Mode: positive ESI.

spec = Spectrum(Id=1, PrecMz=342.2036, PrecursorCharge="1+", msms=[(70.0655, 25.8, "C4H8N+"), (72.0811, 14.1, "C4H10N+"), (84.0810, 21.1, "C5H10N+"), (86.0966, 29.4, "C5H12N+"), (95.0605, 7.3, "C5H7N2+"), (110.0714, 57.7, "C5H8N3+"), (112.0871, 7.1, "C5H10N3+"), (114.0916, 7.4, "C6H12NO+"), (116.0707, 29.9, "C5H10NO2+"), (129.1021, 4.9, "C6H13N2O+"), (130.0861, 5.2, "C6H12NO2+"), (140.0694, 4.4), (149.0604, 7.2, "C9H9O2+"), (156.0769, 22.8, "C6H10N3O2+"), (173.0919, 5.6, "C7H13N2O3+"), (183.1130, 7.4, "C9H15N2O2+"), (196.0601, 5.1, "C9H10NO4+"), (200.1392, 7.4, "C9H18N3O2+"), (228.1346, 13.5, "C10H18N3O3+"), (296.1963, 25.5, "C15H26N3O3+ (CH2O2 lost)"), (297.1995, 4.5), (342.2026, 100.0, "C16H28N3O5+ (precursor)")])
Call: C16H28N3O5+; most likely C16H27N3O5 as [M+H]+. No structure assigned. This scan alone may not settle the call. (p = 0.79). RT 0.7 min.
Possible structures for C16H27N3O5 [M+H]+ (probability): CCC(C)C(NC(=O)C1CC(O)CN1C(=O)C1CCCN1)C(=O)O (in silico), p=0.06 | CC(C)CC(NC(=O)C1CC(O)CN1C(=O)C1CCCN1)C(=O)O (in silico), p=0.04 | none of these, p=0.90

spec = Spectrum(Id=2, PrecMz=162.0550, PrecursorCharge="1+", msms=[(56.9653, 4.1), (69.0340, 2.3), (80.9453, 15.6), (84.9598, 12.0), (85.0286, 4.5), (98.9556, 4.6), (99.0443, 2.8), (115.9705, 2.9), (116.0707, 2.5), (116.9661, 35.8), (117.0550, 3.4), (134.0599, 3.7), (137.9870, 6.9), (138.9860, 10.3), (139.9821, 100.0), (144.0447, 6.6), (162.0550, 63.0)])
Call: Ion formula probably C9H8NO2+. Possibly formed in the source. Some main peaks are unassigned, so the spectrum may be mixed. RT 0.8 min.

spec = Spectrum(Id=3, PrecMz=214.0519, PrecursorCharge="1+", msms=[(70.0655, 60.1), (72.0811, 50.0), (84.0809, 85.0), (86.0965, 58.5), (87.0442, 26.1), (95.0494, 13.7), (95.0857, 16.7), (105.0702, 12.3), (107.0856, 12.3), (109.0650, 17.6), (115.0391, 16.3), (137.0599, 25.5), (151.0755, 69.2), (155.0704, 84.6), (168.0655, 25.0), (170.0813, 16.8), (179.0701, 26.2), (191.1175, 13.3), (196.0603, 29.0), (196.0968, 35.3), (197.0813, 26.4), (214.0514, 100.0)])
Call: By mass alone: 155.0704 C8H11O3+, 115.0391 C5H7O3+, 109.0650 C7H9O+, 107.0856 C8H11+, 105.0702 C8H9+, 95.0857 C7H11+, 95.0494 C6H7O+, 87.0442 C4H7O2+, 84.0809 C5H10N+, 72.0811 C4H10N+, 70.0655 C4H8N+. Formula: undetermined. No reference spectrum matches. RT 0.8 min.

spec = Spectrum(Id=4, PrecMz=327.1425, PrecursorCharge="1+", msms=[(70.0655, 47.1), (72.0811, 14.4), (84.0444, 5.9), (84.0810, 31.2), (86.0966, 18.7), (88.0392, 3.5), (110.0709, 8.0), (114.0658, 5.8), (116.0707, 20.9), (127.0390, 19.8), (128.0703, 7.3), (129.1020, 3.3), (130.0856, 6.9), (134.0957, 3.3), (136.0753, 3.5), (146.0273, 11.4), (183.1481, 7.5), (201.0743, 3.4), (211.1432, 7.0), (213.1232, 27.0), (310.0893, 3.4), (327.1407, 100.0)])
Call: By mass alone: 134.0957 C9H12N+, 116.0707 C5H10NO2+, 114.0658 C4H8N3O+, 110.0709 C5H8N3+, 88.0392 C3H6NO2+, 86.0966 C5H12N+, 84.0810 C5H10N+, 84.0444 C4H6NO+, 72.0811 C4H10N+, 70.0655 C4H8N+. Formula: undetermined. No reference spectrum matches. RT 0.8 min.

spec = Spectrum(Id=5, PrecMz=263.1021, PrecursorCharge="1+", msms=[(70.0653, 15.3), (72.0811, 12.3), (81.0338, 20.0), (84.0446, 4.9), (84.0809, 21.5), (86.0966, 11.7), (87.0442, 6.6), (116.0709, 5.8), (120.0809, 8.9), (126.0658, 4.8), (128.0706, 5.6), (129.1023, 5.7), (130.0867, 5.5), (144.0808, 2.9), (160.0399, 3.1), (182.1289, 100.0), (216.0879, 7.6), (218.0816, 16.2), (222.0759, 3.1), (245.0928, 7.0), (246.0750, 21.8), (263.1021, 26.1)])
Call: Ion formula probably C13H15N2O4+. This ion alone may not settle the call. RT 0.8 min.

spec = Spectrum(Id=6, PrecMz=324.1577, PrecursorCharge="1+", msms=[(58.0656, 2.3), (60.0561, 15.1), (70.0654, 11.0, "C4H8N+"), (72.0812, 6.5, "C4H10N+"), (84.0445, 2.7), (84.0809, 12.7, "C5H10N+"), (86.0966, 7.1, "C5H12N+"), (102.0914, 100.0, "C5H12NO+"), (103.0947, 6.9), (110.0713, 4.1, "C5H8N3+"), (116.0708, 5.5, "C5H10NO2+"), (127.0868, 6.2, "C6H11N2O+"), (129.1021, 2.6), (130.0865, 4.3, "C6H12NO2+"), (136.0758, 3.1), (162.0552, 2.4), (166.0614, 4.9, "C7H8N3O2+"), (180.0770, 6.1, "C8H10N3O2+"), (204.0656, 2.8), (264.0869, 2.7), (264.1325, 3.4), (324.1543, 11.5, "C15H22N3O5+ (precursor)")])
Call: C15H22N3O5+; most likely C15H21N3O5 as [M+H]+. No structure assigned. (p = 0.70). RT 0.8 min.

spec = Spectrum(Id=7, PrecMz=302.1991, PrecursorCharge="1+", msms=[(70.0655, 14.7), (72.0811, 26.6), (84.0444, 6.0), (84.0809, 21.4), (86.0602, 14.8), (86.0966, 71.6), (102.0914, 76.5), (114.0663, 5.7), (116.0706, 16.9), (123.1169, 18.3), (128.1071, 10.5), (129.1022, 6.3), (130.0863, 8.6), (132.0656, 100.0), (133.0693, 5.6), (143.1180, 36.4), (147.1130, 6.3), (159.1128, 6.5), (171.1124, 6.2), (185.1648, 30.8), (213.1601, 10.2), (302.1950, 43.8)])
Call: By mass alone: 128.1071 C7H14NO+, 123.1169 C9H15+, 102.0914 C5H12NO+, 86.0966 C5H12N+, 86.0602 C4H8NO+, 84.0809 C5H10N+, 84.0444 C4H6NO+, 72.0811 C4H10N+, 70.0655 C4H8N+. Formula: undetermined. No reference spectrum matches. RT 0.8 min.

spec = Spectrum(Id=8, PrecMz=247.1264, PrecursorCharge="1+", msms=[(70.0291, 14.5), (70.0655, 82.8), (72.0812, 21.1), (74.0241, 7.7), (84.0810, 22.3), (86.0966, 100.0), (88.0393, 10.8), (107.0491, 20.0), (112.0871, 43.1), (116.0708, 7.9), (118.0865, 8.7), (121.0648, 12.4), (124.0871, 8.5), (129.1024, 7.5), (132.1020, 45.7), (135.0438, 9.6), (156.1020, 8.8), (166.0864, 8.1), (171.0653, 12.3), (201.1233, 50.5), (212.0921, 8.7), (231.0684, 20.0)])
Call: By mass alone: 118.0865 C5H12NO2+, 86.0966 C5H12N+, 84.0810 C5H10N+, 72.0812 C4H10N+, 70.0655 C4H8N+. Formula: undetermined. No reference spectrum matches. RT 0.8 min.

spec = Spectrum(Id=9, PrecMz=338.1679, PrecursorCharge="1+", msms=[(70.0655, 30.4, "C4H8N+"), (72.0811, 22.8, "C4H10N+"), (84.0446, 10.1, "C4H6NO+"), (84.0810, 84.3, "C5H10N+"), (86.0966, 34.0, "C5H12N+"), (88.0394, 13.6, "C3H6NO2+"), (110.0715, 11.6, "C5H8N3+"), (116.0708, 19.0, "C5H10NO2+"), (120.0806, 37.4, "C8H10N+"), (126.0914, 16.2, "C7H12NO+"), (129.1025, 9.9, "C6H13N2O+"), (130.0861, 31.0, "C6H12NO2+"), (136.0758, 10.3, "C8H10NO+"), (146.0601, 10.8, "C9H8NO+"), (167.0816, 26.7, "C8H11N2O2+"), (172.0717, 10.8, "C6H10N3O3+"), (177.1024, 31.5, "C10H13N2O+"), (226.0808, 15.0, "C7H13N3NaO4+"), (232.1091, 17.6, "C12H14N3O2+"), (249.1230, 9.4, "C13H17N2O3+ (CH8NNaO2 lost)"), (321.1452, 11.2), (338.1700, 100.0, "C14H25N3NaO5+ (precursor)")])
Call: C14H25N3NaO5+; most likely C14H25N3O5 as [M+Na]+. No structure assigned. This ion alone may not settle the call. (p = 0.77). RT 0.8 min.

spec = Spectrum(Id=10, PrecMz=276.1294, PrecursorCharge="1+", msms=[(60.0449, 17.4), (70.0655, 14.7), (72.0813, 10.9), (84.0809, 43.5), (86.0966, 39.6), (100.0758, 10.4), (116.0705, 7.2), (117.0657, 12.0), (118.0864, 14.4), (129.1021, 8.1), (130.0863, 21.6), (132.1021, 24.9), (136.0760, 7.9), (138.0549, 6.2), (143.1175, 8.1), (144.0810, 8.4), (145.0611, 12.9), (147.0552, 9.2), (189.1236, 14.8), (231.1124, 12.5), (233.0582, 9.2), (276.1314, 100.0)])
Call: By mass alone: 117.0657 C4H9N2O2+, 72.0813 C4H10N+, 70.0655 C4H8N+, 60.0449 C2H6NO+. Candidate ion formulas, none certain: C9H18N5O5+ (score 0.14, explains 87%). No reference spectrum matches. RT 0.8 min.

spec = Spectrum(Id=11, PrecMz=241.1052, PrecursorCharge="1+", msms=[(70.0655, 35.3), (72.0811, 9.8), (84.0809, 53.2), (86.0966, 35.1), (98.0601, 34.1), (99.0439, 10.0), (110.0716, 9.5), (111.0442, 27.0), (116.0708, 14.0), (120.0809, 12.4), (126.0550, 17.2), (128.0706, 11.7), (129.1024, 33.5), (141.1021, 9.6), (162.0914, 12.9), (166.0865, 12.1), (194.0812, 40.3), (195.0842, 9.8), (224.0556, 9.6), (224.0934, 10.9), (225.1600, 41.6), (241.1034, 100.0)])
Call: By mass alone: 129.1024 C6H13N2O+, 120.0809 C8H10N+, 116.0708 C5H10NO2+, 98.0601 C5H8NO+, 86.0966 C5H12N+, 84.0809 C5H10N+, 72.0811 C4H10N+, 70.0655 C4H8N+. Formula: undetermined. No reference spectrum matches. RT 0.9 min.

spec = Spectrum(Id=12, PrecMz=377.1340, PrecursorCharge="1+", msms=[(60.0450, 5.6, "C2H6NO+"), (70.0654, 38.5, "C4H8N+"), (72.0811, 18.9, "C4H10N+"), (84.0445, 20.0, "C4H6NO+"), (84.0810, 40.0, "C5H10N+"), (86.0966, 40.9, "C5H12N+"), (88.0394, 7.2, "C3H6NO2+"), (96.0444, 6.0, "C5H6NO+"), (102.0552, 6.6, "C4H8NO2+"), (104.0530, 6.0), (105.0699, 12.6, "C8H9+"), (110.0716, 5.8), (116.0708, 27.9, "C5H10NO2+"), (128.0707, 6.8, "C6H10NO2+"), (130.0862, 16.7, "C6H12NO2+"), (156.0765, 5.6), (192.0634, 7.6, "C8H11NNaO3+"), (300.0894, 5.7), (342.1007, 4.9), (359.1243, 5.2), (360.1155, 15.5), (377.1320, 100.0, "C16H22N2NaO7+ (precursor)")])
Call: Ion formula probably C16H22N2NaO7+. This ion alone may not settle the call. (p = 0.79). RT 0.9 min.

spec = Spectrum(Id=13, PrecMz=248.1141, PrecursorCharge="1+", msms=[(70.0655, 9.3, "C4H8N+"), (72.0810, 2.3, "C4H10N+"), (84.0809, 2.8, "C5H10N+"), (86.0966, 5.6, "C5H12N+"), (88.0395, 1.2, "C3H6NO2+"), (107.0492, 0.9, "C7H7O+"), (112.0870, 4.8), (120.0809, 0.7, "C8H10N+"), (124.0870, 1.4), (129.1022, 0.9), (132.1022, 1.7, "C6H14NO2+"), (160.0748, 1.3), (166.0860, 0.7, "C9H12NO2+ (CH6O4 lost)"), (201.1226, 2.5), (202.0713, 0.8, "C8H12NO5+ (C2H6O lost)"), (215.0805, 2.9), (217.0961, 2.5), (218.1037, 2.1), (230.0476, 0.8), (230.1036, 14.5, "C10H16NO5+ (H2O lost)"), (231.1079, 2.1), (248.1143, 100.0, "C10H18NO6+ (precursor)")])
Call: Ion formula probably C10H18NO6+. This scan alone may not settle the call. (p = 0.60). RT 0.9 min.
Possible structures for C10H17NO6 [M+H]+ (probability): O=C(O)C1CCCN1C1OCC(O)C(O)C1O, p=0.06 | O=C(O)C1CCCN1C1OC(CO)C(O)C1O (in silico), p=0.04 | O=C(OC1C(CO)OC(O)C1O)C1CCCN1, p=0.03 | none of these, p=0.87

spec = Spectrum(Id=14, PrecMz=253.1183, PrecursorCharge="1+", msms=[(60.0449, 58.5, "C2H6NO+"), (69.0704, 7.0, "C5H9+"), (70.0654, 14.0, "C4H8N+"), (72.0809, 6.6, "C4H10N+"), (84.0810, 20.4, "C5H10N+"), (86.0965, 10.5, "C5H12N+"), (104.1071, 14.3), (116.0705, 8.0, "C5H10NO2+"), (120.0808, 77.0, "C8H10N+"), (121.0649, 8.3, "C8H9O+"), (123.0806, 8.0, "C8H11O+"), (140.0343, 46.4, "C6H6NO3+"), (166.0864, 90.1, "C9H12NO2+ (C3H5NO2 lost)"), (167.0902, 10.7), (167.1177, 7.2, "C9H15N2O+ (C3H2O3 lost)"), (194.1292, 9.7), (195.1129, 100.0, "C10H15N2O2+ (C2H2O2 lost)"), (207.1129, 21.0, "C11H15N2O2+ (CH2O2 lost)"), (209.1284, 8.9, "C11H17N2O2+ (CO2 lost)"), (212.1391, 11.4), (235.1093, 7.2), (253.1198, 19.3, "C12H17N2O4+ (precursor)")])
Call: Likely Ser-phe, NC(CO)C(=O)NC(Cc1ccccc1)C(=O)O or a close isomer (C12H16N2O4, [M+H]+). (p = 0.86). RT 0.9 min.
Possible structures for C12H16N2O4 [M+H]+ (probability): Ser-phe, NC(CO)C(=O)NC(Cc1ccccc1)C(=O)O, p=0.86 | none of these, p=0.14

spec = Spectrum(Id=15, PrecMz=287.1609, PrecursorCharge="1+", msms=[(60.0449, 5.7, "C2H6NO+"), (70.0654, 28.0, "C4H8N+"), (71.0494, 5.1, "C4H7O+"), (72.0811, 24.3, "C4H10N+"), (84.0445, 6.6, "C4H6NO+"), (84.0809, 100.0, "C5H10N+"), (85.0841, 5.7), (86.0966, 23.9, "C5H12N+"), (100.0756, 5.2, "C5H10NO+"), (110.0711, 6.8), (116.0707, 44.1, "C5H10NO2+"), (129.1022, 16.4, "C6H13N2O+"), (130.0863, 58.0, "C6H12NO2+"), (143.1176, 10.0, "C7H15N2O+"), (144.1019, 10.5, "C7H14NO2+"), (147.1128, 37.8, "C6H15N2O2+"), (205.1338, 7.5, "C12H17N2O+ (CH6O4 lost)"), (223.1426, 9.0), (251.1393, 7.5, "C13H19N2O3+ (2 H2O lost)"), (253.0704, 5.9), (269.1492, 9.4, "C13H21N2O4+ (H2O lost)"), (287.1609, 7.4, "C13H23N2O5+ (precursor)")])
Call: C13H23N2O5+; most likely C13H22N2O5 as [M+H]+. No structure assigned. Likely class: Carboxylic acids and derivatives. (p = 0.74). RT 0.9 min.

spec = Spectrum(Id=16, PrecMz=267.1300, PrecursorCharge="1+", msms=[(70.0655, 40.8, "C4H8N+"), (72.0810, 45.5, "C4H10N+"), (84.0809, 71.0, "C5H10N+"), (86.0965, 48.5, "C5H12N+"), (95.0603, 16.0, "C5H7N2+"), (112.0869, 95.9), (116.0705, 18.1, "C5H10NO2+"), (120.0444, 12.2, "C7H6NO+"), (120.0811, 35.6, "C8H10N+"), (122.0714, 27.5), (128.1068, 21.4, "C7H14NO+"), (129.1020, 13.8, "C6H13N2O+"), (130.0862, 18.2, "C6H12NO2+"), (136.0758, 19.2, "C8H10NO+"), (137.0599, 11.7, "C8H9O2+"), (167.1158, 19.5, "C7H16N2NaO+"), (193.1339, 16.8, "C11H17N2O+ (H3NaO3 lost)"), (206.1177, 17.8), (222.0767, 13.1), (248.0919, 13.0), (250.1442, 18.1), (267.1316, 100.0, "C11H20N2NaO4+ (precursor)")])
Call: C11H20N2NaO4+; most likely C11H20N2O4 as [M+Na]+. No structure assigned. This ion alone may not settle the call. (p = 0.78). RT 0.9 min.

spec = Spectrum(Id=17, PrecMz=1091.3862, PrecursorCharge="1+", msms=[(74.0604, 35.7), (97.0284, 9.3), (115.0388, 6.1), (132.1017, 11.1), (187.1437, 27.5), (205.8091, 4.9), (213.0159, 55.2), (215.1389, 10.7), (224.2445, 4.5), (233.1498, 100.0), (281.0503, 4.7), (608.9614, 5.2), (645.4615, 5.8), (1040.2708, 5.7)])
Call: By mass alone: 115.0388 C5H7O3+, 74.0604 C3H8NO+. Formula: undetermined. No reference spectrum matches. RT 0.9 min.

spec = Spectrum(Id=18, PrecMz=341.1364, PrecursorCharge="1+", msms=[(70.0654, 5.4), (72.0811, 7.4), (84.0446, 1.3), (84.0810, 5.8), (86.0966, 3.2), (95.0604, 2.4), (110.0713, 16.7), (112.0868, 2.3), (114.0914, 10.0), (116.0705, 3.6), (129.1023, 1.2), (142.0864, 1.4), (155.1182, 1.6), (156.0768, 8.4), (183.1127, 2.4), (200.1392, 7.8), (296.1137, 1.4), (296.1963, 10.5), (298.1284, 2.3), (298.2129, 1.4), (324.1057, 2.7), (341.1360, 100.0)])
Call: By mass alone: 155.1182 C8H15N2O+, 142.0864 C7H12NO2+, 116.0705 C5H10NO2+, 112.0868 C5H10N3+, 95.0604 C5H7N2+, 86.0966 C5H12N+, 84.0810 C5H10N+, 84.0446 C4H6NO+, 72.0811 C4H10N+, 70.0654 C4H8N+. Formula: undetermined. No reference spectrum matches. RT 0.9 min.

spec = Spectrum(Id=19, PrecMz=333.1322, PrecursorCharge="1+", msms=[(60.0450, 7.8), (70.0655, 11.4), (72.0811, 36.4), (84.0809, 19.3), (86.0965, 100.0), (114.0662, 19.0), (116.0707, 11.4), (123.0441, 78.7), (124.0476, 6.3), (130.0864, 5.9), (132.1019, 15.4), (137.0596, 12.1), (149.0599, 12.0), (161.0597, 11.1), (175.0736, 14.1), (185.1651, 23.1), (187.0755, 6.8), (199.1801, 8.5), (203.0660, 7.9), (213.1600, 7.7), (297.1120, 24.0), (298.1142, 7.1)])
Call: Precursor loses 2 H2O to 297.1120. By mass alone: 130.0864 C6H12NO2+, 116.0707 C5H10NO2+, 114.0662 C4H8N3O+, 86.0965 C5H12N+, 84.0809 C5H10N+, 72.0811 C4H10N+, 70.0655 C4H8N+, 60.0450 C2H6NO+. Formula: undetermined. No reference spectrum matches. RT 0.9 min.

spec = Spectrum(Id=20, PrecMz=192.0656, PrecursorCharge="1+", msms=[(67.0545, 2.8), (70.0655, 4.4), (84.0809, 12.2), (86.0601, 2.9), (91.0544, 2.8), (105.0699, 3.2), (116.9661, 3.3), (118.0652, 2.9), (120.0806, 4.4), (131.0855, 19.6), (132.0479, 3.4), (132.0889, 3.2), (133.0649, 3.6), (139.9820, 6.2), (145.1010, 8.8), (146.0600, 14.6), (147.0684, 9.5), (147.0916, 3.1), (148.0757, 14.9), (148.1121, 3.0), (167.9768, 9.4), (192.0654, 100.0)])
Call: C10H10NO3+; most likely C10H9NO3 as [M+H]+. No structure assigned. RT 0.9 min.

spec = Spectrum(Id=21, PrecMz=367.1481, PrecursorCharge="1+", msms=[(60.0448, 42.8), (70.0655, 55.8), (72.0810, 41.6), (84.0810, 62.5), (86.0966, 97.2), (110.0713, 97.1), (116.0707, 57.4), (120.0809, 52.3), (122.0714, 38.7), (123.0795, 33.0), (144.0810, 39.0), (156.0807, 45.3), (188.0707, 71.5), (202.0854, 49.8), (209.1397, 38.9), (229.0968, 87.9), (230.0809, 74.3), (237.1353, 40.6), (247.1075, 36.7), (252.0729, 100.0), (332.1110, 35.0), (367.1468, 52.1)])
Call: Precursor loses H2O + NH3 to 332.1110. By mass alone: 156.0807 C11H10N+, 144.0810 C10H10N+, 120.0809 C8H10N+, 116.0707 C5H10NO2+, 86.0966 C5H12N+, 84.0810 C5H10N+, 72.0810 C4H10N+, 70.0655 C4H8N+, 60.0448 C2H6NO+. Formula: undetermined. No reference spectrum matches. RT 0.9 min.

spec = Spectrum(Id=22, PrecMz=332.1808, PrecursorCharge="1+", msms=[(58.0657, 11.1, "C3H8N+"), (70.0656, 11.5, "C4H8N+"), (72.0811, 30.2, "C4H10N+"), (84.0810, 15.6, "C5H10N+"), (86.0966, 100.0, "C5H12N+"), (114.0664, 9.3, "C4H8N3O+"), (116.0706, 7.8, "C5H10NO2+"), (123.0441, 59.5, "C7H7O2+"), (128.0707, 6.4, "C6H10NO2+"), (129.1020, 8.2, "C6H13N2O+"), (130.0866, 7.0, "C6H12NO2+"), (131.0817, 6.3, "C5H11N2O2+"), (132.1019, 17.8, "C6H14NO2+"), (137.0597, 10.8, "C8H9O2+"), (149.0601, 12.2, "C9H9O2+"), (161.0597, 9.1, "C10H9O2+"), (169.0973, 6.8, "C8H13N2O2+"), (175.0753, 6.4, "C11H11O2+"), (185.1650, 22.7, "C10H21N2O+"), (187.0739, 6.7), (213.1599, 8.8, "C11H21N2O2+"), (297.1122, 20.8)])
Call: C14H26N3O6+; most likely C14H25N3O6 as [M+H]+. No structure assigned. This scan alone may not settle the call. (p = 0.85). RT 0.9 min.

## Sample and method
Organism: Mus musculus
Mass spectrometer: Q Exactive
Preparation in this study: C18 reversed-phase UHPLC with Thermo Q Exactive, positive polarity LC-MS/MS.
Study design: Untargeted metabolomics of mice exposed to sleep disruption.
Treatment: sleep disruption (group not specified)
Strain: C57BL/6N
Method: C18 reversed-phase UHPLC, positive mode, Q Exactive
Data set: ONR MouseStudy
Accession: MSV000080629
